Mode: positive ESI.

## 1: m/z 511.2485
mz 86.040; int 51 / mz 86.076; int 42 / mz 127.070; int 1000 / mz 155.066; int 557; label C3H11N2O5+ / mz 156.073; int 62 / mz 164.093; int 52 / mz 171.063; int 69 / mz 173.077; int 43
mz 183.098; int 43 / mz 187.094; int 445 / mz 194.105; int 93 / mz 196.119; int 43; label C8H14N5O+ / mz 211.097; int 64 / mz 230.128; int 115; label C13H16N3O+ / mz 244.118; int 157 / mz 250.109; int 63; label C14H12N5+
mz 268.119; int 150 / mz 278.140; int 45 / mz 325.142; int 126 / mz 326.148; int 42 / mz 357.171; int 250 / mz 358.169; int 49 / mz 425.200; int 83 / mz 426.194; int 47
mz 454.224; int 155 / mz 455.214; int 54; label C20H31N4O8+ / mz 493.238; int 54; label C22H33N6O7+ / mz 511.245; int 187; label precursor
Result: Tentative composition C22H35N6O8+. A better scan would help confirm this. (p = 0.60). Retention 69 s.
Possible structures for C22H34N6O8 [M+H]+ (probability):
  CC(NC(=O)C1CCCN1C(=O)CNC(=O)C1CC(O)CN1C(=O)C1CCCN1C(=O)CN)C(=O)O (0.36)
  something else (0.64)

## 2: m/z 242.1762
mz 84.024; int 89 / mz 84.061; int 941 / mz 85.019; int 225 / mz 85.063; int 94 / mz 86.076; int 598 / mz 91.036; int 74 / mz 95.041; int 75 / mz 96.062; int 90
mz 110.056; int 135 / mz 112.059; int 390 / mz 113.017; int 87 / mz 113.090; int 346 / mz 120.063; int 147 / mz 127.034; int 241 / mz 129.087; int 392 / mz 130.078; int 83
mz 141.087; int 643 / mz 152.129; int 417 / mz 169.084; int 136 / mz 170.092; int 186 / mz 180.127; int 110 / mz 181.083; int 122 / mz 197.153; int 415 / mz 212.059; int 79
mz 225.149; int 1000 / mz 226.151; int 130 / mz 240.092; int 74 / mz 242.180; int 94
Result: Tentative composition C13H24NO3+. Some main peaks are unassigned, so the spectrum may be mixed. Retention 78 s.

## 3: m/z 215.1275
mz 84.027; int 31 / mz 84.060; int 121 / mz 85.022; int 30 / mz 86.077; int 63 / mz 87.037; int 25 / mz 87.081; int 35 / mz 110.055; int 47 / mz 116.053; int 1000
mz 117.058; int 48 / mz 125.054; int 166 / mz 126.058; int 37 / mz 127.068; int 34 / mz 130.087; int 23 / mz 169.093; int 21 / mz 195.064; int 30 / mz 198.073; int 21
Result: Tentative composition C11H19O4+. The call may need more than this one scan. Some main peaks are unassigned, so the spectrum may be mixed. Retention 65 s.

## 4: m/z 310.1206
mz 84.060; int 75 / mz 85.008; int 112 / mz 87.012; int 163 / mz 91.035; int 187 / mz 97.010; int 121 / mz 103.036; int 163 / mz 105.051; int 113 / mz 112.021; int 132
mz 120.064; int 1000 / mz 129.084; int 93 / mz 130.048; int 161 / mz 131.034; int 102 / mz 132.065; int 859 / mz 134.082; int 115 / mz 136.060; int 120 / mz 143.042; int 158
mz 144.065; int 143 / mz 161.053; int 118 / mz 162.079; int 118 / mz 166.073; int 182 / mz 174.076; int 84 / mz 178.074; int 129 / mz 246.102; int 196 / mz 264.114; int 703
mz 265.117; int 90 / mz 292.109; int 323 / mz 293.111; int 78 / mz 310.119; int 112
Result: Losses from the precursor: H2O to 292.109, CH2O2 to 264.114. Low-mass fragments fit 144.065 C6H10NO3+, 132.065 C5H10NO3+. Retention 68 s.

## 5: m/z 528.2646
mz 110.054; int 302 / mz 111.027; int 110 / mz 129.086; int 174 / mz 155.065; int 115; label C3H11N2O5+ / mz 194.105; int 130; label C10H14N2O2+• / mz 230.129; int 467; label C13H16N3O+ / mz 231.134; int 122 / mz 234.113; int 1000; label C13H16NO3+
mz 235.111; int 359; label C17H15O+ / mz 244.155; int 209 / mz 248.139; int 359; label C13H18N3O2+ / mz 249.141; int 112 / mz 251.140; int 251; label C13H19N2O3+ / mz 253.120; int 223; label C15H15N3O+• / mz 261.126; int 99 / mz 301.157; int 104
mz 313.156; int 116 / mz 329.155; int 193; label C11H25N2O9+ / mz 331.168; int 215 / mz 341.150; int 99 / mz 341.211; int 203 / mz 349.177; int 457; label C18H25N2O5+ / mz 359.165; int 195 / mz 377.183; int 198; label C18H25N4O5+
mz 444.220; int 100; label C19H32N4O8+• / mz 456.225; int 98 / mz 474.233; int 134; label C23H32N5O6+ / mz 492.244; int 134; label C23H34N5O7+
Result: Likely formula C23H37N5O9 ([M+H]+, ion C23H38N5O9+). A better scan would help confirm this. (p = 0.71). Retention 70 s.
Possible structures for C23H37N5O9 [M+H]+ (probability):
  CC(C)CC(NCC(=O)C(O)C(O)C(O)CO)C(=O)NC(Cc1cnc[nH]1)C(=O)N1CCCC1C(=O)O (in silico) (0.11)
  something else (0.89)

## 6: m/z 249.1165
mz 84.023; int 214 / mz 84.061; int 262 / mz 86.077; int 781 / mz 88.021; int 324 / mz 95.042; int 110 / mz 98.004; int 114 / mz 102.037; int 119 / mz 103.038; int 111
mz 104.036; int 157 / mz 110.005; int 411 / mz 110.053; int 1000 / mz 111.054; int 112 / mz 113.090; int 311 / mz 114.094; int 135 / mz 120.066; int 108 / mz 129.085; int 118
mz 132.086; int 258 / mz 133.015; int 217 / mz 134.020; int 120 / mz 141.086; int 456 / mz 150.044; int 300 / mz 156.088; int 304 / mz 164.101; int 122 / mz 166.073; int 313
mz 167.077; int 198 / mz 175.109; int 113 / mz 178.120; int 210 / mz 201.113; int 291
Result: Losses from the precursor: CH4S to 201.113. Low-mass fragments fit 120.066 C4H10NO3+, 103.038 C4H7O3+. Retention 74 s.

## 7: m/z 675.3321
mz 112.069; int 38 / mz 129.088; int 36 / mz 130.090; int 20 / mz 157.093; int 41 / mz 199.093; int 37 / mz 215.127; int 31; label C11H19O4+ / mz 229.119; int 20 / mz 241.119; int 62
mz 242.119; int 23; label C15H16NO2+ / mz 243.123; int 36 / mz 252.091; int 31 / mz 269.116; int 101; label C17H17O3+ / mz 310.120; int 23 / mz 311.120; int 23 / mz 340.177; int 29 / mz 354.215; int 23; label C16H28N5O4+
mz 355.148; int 20 / mz 399.226; int 22 / mz 511.242; int 22 / mz 528.279; int 34 / mz 529.257; int 45; label C17H37N8O11+ / mz 546.287; int 69; label C22H40N7O9+ / mz 547.307; int 23 / mz 548.298; int 20
mz 619.276; int 43 / mz 658.309; int 161 / mz 659.306; int 54 / mz 675.331; int 1000; label precursor
Result: Likely formula C27H46N8O12 ([M+H]+, ion C27H47N8O12+). A better scan would help confirm this. (p = 0.80). Retention 77 s.
Possible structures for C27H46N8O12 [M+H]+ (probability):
  CC(C)CC(NC(=O)C(CCC(=O)O)NC(=O)C(N)CCCN=C(N)N)C(=O)NC(CCC(=O)O)C(=O)NC(CCC(=O)O)C(=O)O (0.12)
  CCC(C)C(NC(=O)C(CCC(=O)O)NC(=O)C(N)CCCNC(=N)N)C(=O)NC(CCC(=O)O)C(=O)NC(CCC(=O)O)C(=O)O (in silico) (0.03)
  something else (0.85)

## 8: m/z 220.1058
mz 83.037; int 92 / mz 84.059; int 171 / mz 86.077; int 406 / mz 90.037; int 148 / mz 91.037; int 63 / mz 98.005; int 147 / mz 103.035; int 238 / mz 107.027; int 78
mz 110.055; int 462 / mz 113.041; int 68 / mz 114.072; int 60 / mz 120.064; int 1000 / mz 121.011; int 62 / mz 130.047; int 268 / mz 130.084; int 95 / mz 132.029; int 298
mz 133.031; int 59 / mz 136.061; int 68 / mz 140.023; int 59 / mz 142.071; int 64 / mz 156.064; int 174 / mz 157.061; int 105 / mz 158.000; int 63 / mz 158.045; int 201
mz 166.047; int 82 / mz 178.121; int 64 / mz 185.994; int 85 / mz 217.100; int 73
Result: No confident match or formula. Retention 82 s.

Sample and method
MS platform: maXis
Sample: extract: methanol; run type: medium control; method: polar C18 reverse phase, positive ESI, maXis Q-ToF; time: 72 h anaerobic incubation; medium: reinforced clostridial medium with bile salts; strain: Propionibacterium acnes HL002PA1
Project: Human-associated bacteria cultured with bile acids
